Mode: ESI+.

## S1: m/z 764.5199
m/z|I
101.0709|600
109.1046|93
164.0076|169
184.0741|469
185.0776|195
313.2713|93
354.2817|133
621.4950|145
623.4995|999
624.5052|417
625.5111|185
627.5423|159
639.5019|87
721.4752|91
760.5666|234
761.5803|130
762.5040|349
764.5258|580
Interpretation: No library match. Formula: undetermined. Precursor loses C2H8NO4P to 623.4995. Retention 684 s.

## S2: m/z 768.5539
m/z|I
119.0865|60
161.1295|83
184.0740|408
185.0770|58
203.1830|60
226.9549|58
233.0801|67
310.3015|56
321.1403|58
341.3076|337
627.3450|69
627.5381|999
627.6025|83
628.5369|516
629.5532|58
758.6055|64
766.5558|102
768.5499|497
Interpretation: The ion is C43H79NO8P+. Class: Glycerophospholipids. Estimated probability 1.00. Retention 542 s.
Peaks:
- 768.5499 precursor
- 628.5369 C37H75NO4P+
- 341.3076 C24H39N+•
- 233.0801 C13H13O4+
- 184.0740 C12H10NO+

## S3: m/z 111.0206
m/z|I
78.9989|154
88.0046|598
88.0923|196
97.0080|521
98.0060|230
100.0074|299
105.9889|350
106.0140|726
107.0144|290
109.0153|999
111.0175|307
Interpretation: Tentative composition C2H8O3P+. This scan alone may not settle the call. Retention 722 s.

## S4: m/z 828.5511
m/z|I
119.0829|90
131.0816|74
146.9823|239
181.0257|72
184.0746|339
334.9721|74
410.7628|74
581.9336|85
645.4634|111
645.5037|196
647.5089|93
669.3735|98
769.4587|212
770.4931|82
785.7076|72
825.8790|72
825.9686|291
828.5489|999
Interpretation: Tentative composition C48H79NO8P+. Retention 475 s.

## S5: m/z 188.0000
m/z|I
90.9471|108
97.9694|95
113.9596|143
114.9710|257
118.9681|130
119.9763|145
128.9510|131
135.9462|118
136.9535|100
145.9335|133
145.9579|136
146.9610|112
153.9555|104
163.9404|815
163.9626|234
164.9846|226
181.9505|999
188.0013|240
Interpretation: Reads as inorganic or metal-containing ion. Estimated probability 0.80. Retention 898 s.

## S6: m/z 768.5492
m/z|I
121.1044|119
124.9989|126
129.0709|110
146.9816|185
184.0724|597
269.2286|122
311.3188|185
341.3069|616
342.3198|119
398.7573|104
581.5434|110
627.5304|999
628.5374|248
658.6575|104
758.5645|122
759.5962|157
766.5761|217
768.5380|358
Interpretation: Tentative composition C43H79NO8P+. Class: Glycerophospholipids. Estimated probability 0.87. Retention 591 s.
Peaks:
- 628.5374 C37H75NO4P+
- 627.5304 C41H71O4+
- 341.3069 C24H39N+•
- 184.0724 C5H15NO4P+
- 124.9989 C2H6O4P+

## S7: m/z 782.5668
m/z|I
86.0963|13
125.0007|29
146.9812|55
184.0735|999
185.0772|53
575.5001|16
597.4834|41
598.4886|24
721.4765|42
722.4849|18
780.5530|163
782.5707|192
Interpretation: Tentative composition C44H81NO8P+. Estimated probability 0.70. Retention 601 s.
Peaks:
- 782.5707 precursor
- 184.0735 C5H15NO4P+

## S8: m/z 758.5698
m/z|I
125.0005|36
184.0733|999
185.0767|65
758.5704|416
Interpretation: A weak lead: PC 34:2, C42H80NO8P, [M+H]+. Estimated probability 0.54. Retention 631 s.
Peaks:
- 758.5704 precursor
- 184.0733 C5H15NO4P+

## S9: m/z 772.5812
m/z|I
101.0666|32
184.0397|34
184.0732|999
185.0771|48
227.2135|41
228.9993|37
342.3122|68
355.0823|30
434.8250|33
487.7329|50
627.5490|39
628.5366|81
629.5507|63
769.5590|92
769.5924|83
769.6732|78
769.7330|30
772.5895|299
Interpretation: Tentative composition C43H83NO8P+. Class: Glycerophospholipids. Estimated probability 0.79. Retention 681 s.
Peaks:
- 772.5895 precursor
- 629.5507 C41H73O4+
- 628.5366 C37H75NO4P+
- 342.3122 C24H40N+
- 184.0732 C5H15NO4P+

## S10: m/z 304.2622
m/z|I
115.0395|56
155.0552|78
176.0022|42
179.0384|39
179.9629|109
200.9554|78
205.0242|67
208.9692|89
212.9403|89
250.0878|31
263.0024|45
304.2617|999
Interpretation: Tentative composition C18H35NNaO+. Another ion of the same compound would help confirm this. Retention 409 s.

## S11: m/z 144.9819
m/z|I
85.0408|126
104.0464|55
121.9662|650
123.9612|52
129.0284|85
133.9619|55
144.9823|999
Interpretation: Reads as inorganic or metal-containing ion. Estimated probability 0.80. Retention 569 s.

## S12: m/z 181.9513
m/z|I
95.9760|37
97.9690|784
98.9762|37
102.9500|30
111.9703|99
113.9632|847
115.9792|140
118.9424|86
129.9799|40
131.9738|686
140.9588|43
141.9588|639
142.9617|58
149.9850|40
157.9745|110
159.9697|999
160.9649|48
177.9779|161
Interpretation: Reads as inorganic or metal-containing ion. Estimated probability 0.80. Retention 901 s.

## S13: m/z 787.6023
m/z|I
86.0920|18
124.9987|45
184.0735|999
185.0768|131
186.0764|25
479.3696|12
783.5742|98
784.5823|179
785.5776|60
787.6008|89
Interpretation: The ion is C44H85NO8P+. Class: Glycerophospholipids. What was isolated is the M+1 isotope of that ion. Estimated probability 0.91. Retention 556 s.

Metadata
Organism or sample type: Mus musculus
Acquired on: Bruker impact HD (Q-TOF)
Study design: Untargeted metabolomics of maternal and fetal samples from mice at embryonic day 15.5 in a maternal immune stimulation (MIA) pregnancy model.
Time: embryonic day 15.5
Dataset: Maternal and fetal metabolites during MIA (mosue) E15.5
